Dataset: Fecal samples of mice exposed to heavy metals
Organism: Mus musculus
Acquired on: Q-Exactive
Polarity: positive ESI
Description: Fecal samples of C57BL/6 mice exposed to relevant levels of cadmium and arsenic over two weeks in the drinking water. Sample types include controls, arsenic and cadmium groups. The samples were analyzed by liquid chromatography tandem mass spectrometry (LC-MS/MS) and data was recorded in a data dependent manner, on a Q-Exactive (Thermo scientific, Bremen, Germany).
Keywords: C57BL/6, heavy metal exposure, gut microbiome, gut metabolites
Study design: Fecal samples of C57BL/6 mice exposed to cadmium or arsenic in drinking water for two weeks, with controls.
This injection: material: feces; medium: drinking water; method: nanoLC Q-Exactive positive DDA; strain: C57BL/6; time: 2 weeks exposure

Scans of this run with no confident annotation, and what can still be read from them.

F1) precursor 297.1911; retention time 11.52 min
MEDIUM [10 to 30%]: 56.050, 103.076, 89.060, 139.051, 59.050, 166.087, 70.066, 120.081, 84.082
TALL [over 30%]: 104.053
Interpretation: Small ions: 139.051 C6H7N2O2+, 120.081 C8H10N+, 103.076 C5H11O2+, 89.060 C4H9O2+, 84.082 C5H10N+, 70.066 C4H8N+, 59.050 C3H7O+. Possible markers: 89.060 (polyethylene glycol unit). No confident formula. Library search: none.

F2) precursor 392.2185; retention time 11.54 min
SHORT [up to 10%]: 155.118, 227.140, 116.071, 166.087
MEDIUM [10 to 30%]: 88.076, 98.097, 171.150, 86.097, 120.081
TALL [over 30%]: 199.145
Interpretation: Tentative composition C20H30N3O5+. (p = 0.62).
Peak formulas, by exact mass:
m/z 227.140 C11H19N2O3+
m/z 199.145 C10H19N2O2+
m/z 171.150 C9H19N2O+
m/z 166.087 C9H12NO2+
m/z 155.118 C8H15N2O+
m/z 120.081 C8H10N+
m/z 116.071 C5H10NO2+
m/z 98.097 C6H12N+
m/z 88.076 C4H10NO+
m/z 86.097 C5H12N+

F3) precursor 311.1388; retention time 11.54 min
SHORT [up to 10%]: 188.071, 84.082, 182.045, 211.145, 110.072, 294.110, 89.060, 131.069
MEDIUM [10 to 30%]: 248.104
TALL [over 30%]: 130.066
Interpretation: Small ions: 130.066 C9H8N+. Possible markers: 130.066 (indole methylene). Formula candidates: C18H19N2O3+ (63% of fragment height). If right, neutral C18H18N2O3, [M+H]+. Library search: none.

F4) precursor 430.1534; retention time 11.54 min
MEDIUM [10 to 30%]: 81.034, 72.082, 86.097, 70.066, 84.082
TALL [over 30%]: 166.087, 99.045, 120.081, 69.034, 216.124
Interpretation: Small ions: 120.081 C8H10N+, 99.045 C5H7O2+, 86.097 C5H12N+, 84.082 C5H10N+, 81.034 C5H5O+, 72.082 C4H10N+, 70.066 C4H8N+, 69.034 C4H5O+. Possible markers: 120.081 (phenylalanine immonium), 86.097 (leucine or isoleucine immonium), 84.082 (lysine or pipecolate immonium). Formula candidates: C22H25ClN3O4+ (100% of fragment height); C19H28NO8S+ (97% of fragment height). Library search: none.

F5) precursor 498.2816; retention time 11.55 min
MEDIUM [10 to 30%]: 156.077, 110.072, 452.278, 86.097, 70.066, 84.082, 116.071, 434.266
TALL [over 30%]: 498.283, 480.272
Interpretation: Mass differences fit H2O to 480.272, CH2O2 to 452.278, CH2O2 + H2O to 434.266. Formula candidates: C24H40N3O8+ (100% of fragment height). If right, neutral C24H39N3O8, [M+H]+. If C24H40N3O8+: fragments: 480.272 C24H38N3O7+, 452.278 C23H38N3O6+, 434.266 C23H36N3O5+, 156.077 C6H10N3O2+, 116.071 C5H10NO2+, 110.072 C5H8N3+, 86.097 C5H12N+, 84.082 C5H10N+, 70.066 C4H8N+. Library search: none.

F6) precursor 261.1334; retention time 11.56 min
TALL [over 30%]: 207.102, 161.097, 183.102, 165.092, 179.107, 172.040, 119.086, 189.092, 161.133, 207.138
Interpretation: Mass differences fit 3 H2O to 207.102. No confident formula. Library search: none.

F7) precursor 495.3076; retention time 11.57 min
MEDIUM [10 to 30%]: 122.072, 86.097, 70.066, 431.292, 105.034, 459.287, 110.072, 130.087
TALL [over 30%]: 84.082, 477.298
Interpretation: Tentative composition C26H43N2O7+. (p = 0.63).
Peak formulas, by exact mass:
m/z 477.298 C26H41N2O6+
m/z 459.287 C26H39N2O5+
m/z 431.292 C25H39N2O4+
m/z 130.087 C6H12NO2+
m/z 105.034 C7H5O+
m/z 86.097 C5H12N+
m/z 84.082 C5H10N+
m/z 70.066 C4H8N+

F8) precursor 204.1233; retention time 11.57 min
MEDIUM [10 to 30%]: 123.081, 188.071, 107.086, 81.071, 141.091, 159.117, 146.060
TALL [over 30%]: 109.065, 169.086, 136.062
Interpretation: Ion C9H18NO4+, likely [M+NH4]+ of C9H14O4; structure open. This scan alone may not settle the call. (p = 0.90).
Peak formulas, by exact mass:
m/z 169.086 C9H13O3+
m/z 141.091 C8H13O2+
m/z 123.081 C8H11O+
m/z 109.065 C7H9O+
m/z 107.086 C8H11+
m/z 81.071 C6H9+

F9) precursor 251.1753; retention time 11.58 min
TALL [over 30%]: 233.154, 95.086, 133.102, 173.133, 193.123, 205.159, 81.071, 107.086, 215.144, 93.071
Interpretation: Small ions: 173.133 C13H17+, 133.102 C10H13+, 107.086 C8H11+, 95.086 C7H11+, 93.071 C7H9+, 81.071 C6H9+. No confident formula. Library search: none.

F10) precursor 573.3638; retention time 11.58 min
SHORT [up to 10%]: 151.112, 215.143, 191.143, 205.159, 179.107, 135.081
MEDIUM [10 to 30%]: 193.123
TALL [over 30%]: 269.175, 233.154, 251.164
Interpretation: Composition C30H53O10+; not identified further.

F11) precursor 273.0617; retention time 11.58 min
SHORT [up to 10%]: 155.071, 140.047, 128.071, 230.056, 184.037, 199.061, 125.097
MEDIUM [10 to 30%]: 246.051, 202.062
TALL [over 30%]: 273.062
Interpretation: Mass differences fit HCN to 246.051, HNCO to 230.056, C2H2O3 to 199.061. No confident formula. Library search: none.

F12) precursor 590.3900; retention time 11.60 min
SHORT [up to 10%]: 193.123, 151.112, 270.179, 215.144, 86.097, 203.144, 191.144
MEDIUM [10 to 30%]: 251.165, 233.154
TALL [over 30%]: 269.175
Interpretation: Tentative composition C30H56NO10+. Another ion of the same compound would help confirm this. (p = 0.78).
Peak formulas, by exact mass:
m/z 269.175 C15H25O4+
m/z 251.165 C15H23O3+
m/z 233.154 C15H21O2+

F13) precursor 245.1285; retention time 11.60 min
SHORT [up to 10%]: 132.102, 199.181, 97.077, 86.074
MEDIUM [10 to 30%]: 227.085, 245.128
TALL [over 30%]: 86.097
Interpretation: Tentatively cyclo(L-Phe-D-Pro), O=C1NC(Cc2ccccc2)C(=O)N2CCCC12 or a related isomer (C14H16N2O2, [M+H]+). (p = 0.62).
Peak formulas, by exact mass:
m/z 245.128 C14H17N2O2+ (precursor)
m/z 86.097 C5H12N+
Possible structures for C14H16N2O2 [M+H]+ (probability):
0.32 cyclo(L-Phe-D-Pro), O=C1NC(Cc2ccccc2)C(=O)N2CCCC12
0.68 none of these

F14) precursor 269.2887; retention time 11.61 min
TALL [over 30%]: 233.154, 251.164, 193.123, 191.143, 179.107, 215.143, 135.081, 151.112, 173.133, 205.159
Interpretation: No confident formula. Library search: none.

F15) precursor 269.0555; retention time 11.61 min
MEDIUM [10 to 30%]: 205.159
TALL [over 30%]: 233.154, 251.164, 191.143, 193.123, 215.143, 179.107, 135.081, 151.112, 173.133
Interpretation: No confident formula. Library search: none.

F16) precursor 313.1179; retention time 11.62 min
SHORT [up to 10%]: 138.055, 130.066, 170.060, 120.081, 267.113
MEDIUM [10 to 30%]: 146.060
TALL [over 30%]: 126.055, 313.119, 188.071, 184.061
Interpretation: Tentatively Calipyridone C, Cc1cc(O)cc(=O)n1C(Cc1c[nH]c2ccccc12)C(=O)O or a related isomer (C17H16N2O4, [M+H]+). (p = 0.52).
Peak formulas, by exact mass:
m/z 313.119 C17H17N2O4+ (precursor)
m/z 188.071 C11H10NO2+
m/z 184.061 C8H10NO4+
m/z 170.060 C11H8NO+
m/z 146.060 C9H8NO+
m/z 138.055 C7H8NO2+
m/z 130.066 C9H8N+
m/z 126.055 C6H8NO2+
m/z 120.081 C8H10N+
Possible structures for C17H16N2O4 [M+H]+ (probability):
0.32 Calipyridone C, Cc1cc(O)cc(=O)n1C(Cc1c[nH]c2ccccc12)C(=O)O
0.03 2-(2,6-dihydroxyanilino)-3-(1H-indol-3-yl)propanoic acid, O=C(O)C(Cc1c[nH]c2ccccc12)Nc1c(O)cccc1O
0.65 none of these

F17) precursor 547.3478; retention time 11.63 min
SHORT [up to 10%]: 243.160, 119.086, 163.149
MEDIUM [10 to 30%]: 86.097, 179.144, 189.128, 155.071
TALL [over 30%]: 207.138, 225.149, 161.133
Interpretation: Small ions: 163.149 C12H19+, 161.133 C12H17+, 119.086 C9H11+, 86.097 C5H12N+. Possible markers: 86.097 (leucine or isoleucine immonium). No confident formula. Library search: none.

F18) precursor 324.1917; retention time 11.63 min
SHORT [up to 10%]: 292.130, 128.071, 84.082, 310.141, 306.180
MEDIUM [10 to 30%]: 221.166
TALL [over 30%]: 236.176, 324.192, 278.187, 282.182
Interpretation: Ion C16H26N3O4+, likely [M+H]+ of C16H25N3O4; structure open. This scan alone may not settle the call. (p = 0.72).
Peak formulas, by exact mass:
m/z 324.192 C16H26N3O4+ (precursor)
m/z 282.182 C14H24N3O3+
m/z 278.187 C15H24N3O2+
m/z 236.176 C13H22N3O+
m/z 221.166 C13H21N2O+
m/z 128.071 C6H10NO2+
m/z 84.082 C5H10N+

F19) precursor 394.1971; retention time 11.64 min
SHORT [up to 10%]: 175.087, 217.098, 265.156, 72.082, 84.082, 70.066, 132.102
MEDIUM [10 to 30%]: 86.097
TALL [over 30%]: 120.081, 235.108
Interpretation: Ion C19H28N3O6+, likely [M+H]+ of C19H27N3O6; structure open. (p = 0.95).
Peak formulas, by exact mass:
m/z 265.156 C14H21N2O3+
m/z 235.108 C12H15N2O3+
m/z 217.098 C12H13N2O2+
m/z 175.087 C10H11N2O+
m/z 120.081 C8H10N+
m/z 86.097 C5H12N+
m/z 72.082 C4H10N+
Possible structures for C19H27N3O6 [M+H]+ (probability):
0.30 Asp-Phe-Leu, CC(C)CC(NC(=O)C(Cc1ccccc1)NC(=O)C(N)CC(=O)O)C(=O)O
0.18 Asp-Phe-Ile, CCC(C)C(NC(=O)C(Cc1ccccc1)NC(=O)C(N)CC(=O)O)C(=O)O
0.52 none of these

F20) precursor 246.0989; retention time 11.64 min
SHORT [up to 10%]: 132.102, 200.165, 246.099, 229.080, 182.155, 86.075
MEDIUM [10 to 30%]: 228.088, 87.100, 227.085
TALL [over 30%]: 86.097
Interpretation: Mass differences fit H2O to 228.088. Small ions: 86.097 C5H12N+. Possible markers: 86.097 (leucine or isoleucine immonium). Formula candidates: C11H20NOS2+ (51% of fragment height). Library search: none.

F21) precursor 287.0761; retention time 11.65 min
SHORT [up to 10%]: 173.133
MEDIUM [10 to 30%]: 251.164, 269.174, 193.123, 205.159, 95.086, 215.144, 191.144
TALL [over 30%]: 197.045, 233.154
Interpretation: Small ions: 95.086 C7H11+. No confident formula. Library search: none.

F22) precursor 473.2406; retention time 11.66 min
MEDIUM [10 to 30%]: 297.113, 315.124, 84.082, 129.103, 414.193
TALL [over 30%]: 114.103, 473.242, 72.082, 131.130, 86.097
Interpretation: Ion C24H33N4O6+, likely [M+H]+ of C24H32N4O6; structure open. This scan alone may not settle the call. (p = 0.85).
Peak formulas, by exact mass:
m/z 473.242 C24H33N4O6+ (precursor)
m/z 414.193 C23H28NO6+
m/z 315.124 C18H19O5+
m/z 297.113 C18H17O4+
m/z 131.130 C5H15N4+
m/z 129.103 C6H13N2O+
m/z 114.103 C5H12N3+
m/z 86.097 C5H12N+
m/z 84.082 C5H10N+
m/z 72.082 C4H10N+

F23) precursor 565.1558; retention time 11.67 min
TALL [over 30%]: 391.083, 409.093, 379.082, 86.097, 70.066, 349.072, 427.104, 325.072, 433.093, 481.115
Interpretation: Small ions: 86.097 C5H12N+, 70.066 C4H8N+. Possible markers: 86.097 (leucine or isoleucine immonium), 70.066 (proline immonium). No confident formula. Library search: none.

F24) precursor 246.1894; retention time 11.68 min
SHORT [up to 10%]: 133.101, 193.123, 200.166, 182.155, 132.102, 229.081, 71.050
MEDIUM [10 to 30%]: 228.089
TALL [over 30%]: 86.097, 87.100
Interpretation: Small ions: 86.097 C5H12N+. Possible markers: 86.097 (leucine or isoleucine immonium). No confident formula. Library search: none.

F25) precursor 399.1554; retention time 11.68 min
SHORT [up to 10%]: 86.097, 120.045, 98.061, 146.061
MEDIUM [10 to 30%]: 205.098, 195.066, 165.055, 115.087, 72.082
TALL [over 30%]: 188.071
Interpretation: Tentative composition C21H23N2O6+. (p = 0.64).
Peak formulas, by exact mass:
m/z 205.098 C11H13N2O2+
m/z 195.066 C10H11O4+
m/z 188.071 C11H10NO2+
m/z 165.055 C9H9O3+
m/z 146.061 C9H8NO+
m/z 120.045 C7H6NO+
m/z 115.087 C5H11N2O+
m/z 98.061 C5H8NO+
m/z 86.097 C5H12N+
m/z 72.082 C4H10N+

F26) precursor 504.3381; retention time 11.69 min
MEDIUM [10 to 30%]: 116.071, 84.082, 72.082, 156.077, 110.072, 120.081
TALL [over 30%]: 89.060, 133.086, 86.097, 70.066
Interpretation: Tentative composition C22H50NO11+. (p = 0.70).
Peak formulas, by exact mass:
m/z 133.086 C6H13O3+
m/z 89.060 C4H9O2+

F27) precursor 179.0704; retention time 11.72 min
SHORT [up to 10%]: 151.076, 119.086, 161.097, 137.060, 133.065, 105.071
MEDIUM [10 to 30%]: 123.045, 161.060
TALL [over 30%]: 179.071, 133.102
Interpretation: Ion C10H11O3+, likely [M+H]+ of C10H10O3; structure open. (p = 0.75).
Peak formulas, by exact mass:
m/z 179.071 C10H11O3+ (precursor)
m/z 161.060 C10H9O2+
m/z 151.076 C9H11O2+
m/z 137.060 C8H9O2+
m/z 133.065 C9H9O+
m/z 123.045 C7H7O2+
m/z 105.071 C8H9+

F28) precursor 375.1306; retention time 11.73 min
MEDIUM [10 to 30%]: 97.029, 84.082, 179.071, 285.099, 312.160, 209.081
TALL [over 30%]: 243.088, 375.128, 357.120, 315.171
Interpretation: Mass differences fit C5H8O4 to 243.088. Small ions: 97.029 C5H5O2+, 84.082 C5H10N+. Possible markers: 84.082 (lysine or pipecolate immonium). No confident formula. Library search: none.

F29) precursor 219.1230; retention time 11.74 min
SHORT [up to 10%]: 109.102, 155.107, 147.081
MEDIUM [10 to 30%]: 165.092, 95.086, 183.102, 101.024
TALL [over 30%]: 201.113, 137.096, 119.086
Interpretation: Tentatively 4-hydroxydecanedioic acid, O=C(O)CCCCCC(O)CCC(=O)O or a related isomer (C10H18O5, [M+H]+). Class: Hydroxy acids and derivatives. (p = 0.68).
Peak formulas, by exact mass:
m/z 201.113 C10H17O4+
m/z 183.102 C10H15O3+
m/z 165.092 C10H13O2+
m/z 155.107 C9H15O2+
m/z 147.081 C10H11O+
m/z 137.096 C9H13O+
m/z 119.086 C9H11+
m/z 109.102 C8H13+
m/z 101.024 C4H5O3+
m/z 95.086 C7H11+
Possible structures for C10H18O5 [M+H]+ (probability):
0.30 Hydroxysebacic acid, O=C(O)CCCCCCC(O)CC(=O)O
0.05 4-hydroxydecanedioic acid, O=C(O)CCCCCC(O)CCC(=O)O
0.05 5-Hydroxysebacate, O=C(O)CCCCC(O)CCCC(=O)O
0.03 2-Hydroxydecanedioic acid, O=C(O)CCCCCCCC(O)C(=O)O
0.57 none of these

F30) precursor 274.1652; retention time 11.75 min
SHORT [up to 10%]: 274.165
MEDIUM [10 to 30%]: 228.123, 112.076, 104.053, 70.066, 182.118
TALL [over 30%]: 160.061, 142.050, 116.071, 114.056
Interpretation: Ion C13H24NO5+, likely [M+H]+ of C13H23NO5; structure open. (p = 0.80).
Peak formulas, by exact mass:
m/z 274.165 C13H24NO5+ (precursor)
m/z 182.118 C10H16NO2+
m/z 160.061 C6H10NO4+
m/z 142.050 C6H8NO3+
m/z 116.071 C5H10NO2+
m/z 114.056 C5H8NO2+
m/z 112.076 C6H10NO+
m/z 70.066 C4H8N+

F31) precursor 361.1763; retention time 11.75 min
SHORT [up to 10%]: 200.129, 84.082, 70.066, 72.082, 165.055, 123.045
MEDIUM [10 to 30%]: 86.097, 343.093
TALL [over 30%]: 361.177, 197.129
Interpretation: Tentative composition C19H25N2O5+. (p = 0.59).
Peak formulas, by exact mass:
m/z 361.177 C19H25N2O5+ (precursor)
m/z 200.129 C10H18NO3+
m/z 197.129 C10H17N2O2+
m/z 165.055 C9H9O3+
m/z 123.045 C7H7O2+
m/z 86.097 C5H12N+
m/z 84.082 C5H10N+
m/z 72.082 C4H10N+
m/z 70.066 C4H8N+

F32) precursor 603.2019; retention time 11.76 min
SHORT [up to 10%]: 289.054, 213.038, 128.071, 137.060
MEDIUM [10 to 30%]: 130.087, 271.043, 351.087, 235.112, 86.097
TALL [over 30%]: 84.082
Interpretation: Small ions: 130.087 C6H12NO2+, 128.071 C6H10NO2+, 86.097 C5H12N+, 84.082 C5H10N+. Possible markers: 84.082 (lysine or pipecolate immonium). No confident formula. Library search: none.

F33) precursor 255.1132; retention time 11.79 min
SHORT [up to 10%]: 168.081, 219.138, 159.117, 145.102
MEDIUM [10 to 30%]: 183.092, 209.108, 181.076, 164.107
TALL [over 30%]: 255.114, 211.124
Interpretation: Tentative composition C15H15N2O2+. The call may need more than this one scan. (p = 0.77).
Peak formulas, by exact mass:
m/z 255.114 C15H15N2O2+ (precursor)
m/z 211.124 C14H15N2+
m/z 209.108 C14H13N2+
m/z 183.092 C12H11N2+
m/z 181.076 C12H9N2+
m/z 168.081 C12H10N+
m/z 159.117 C12H15+
m/z 145.102 C11H13+

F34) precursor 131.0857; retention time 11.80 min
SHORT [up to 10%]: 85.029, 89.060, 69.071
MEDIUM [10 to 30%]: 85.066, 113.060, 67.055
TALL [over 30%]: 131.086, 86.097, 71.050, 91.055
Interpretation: Small ions: 91.055 C7H7+, 69.071 C5H9+, 67.055 C5H7+. Possible markers: 91.055 (benzyl or tropylium). No confident formula. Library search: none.
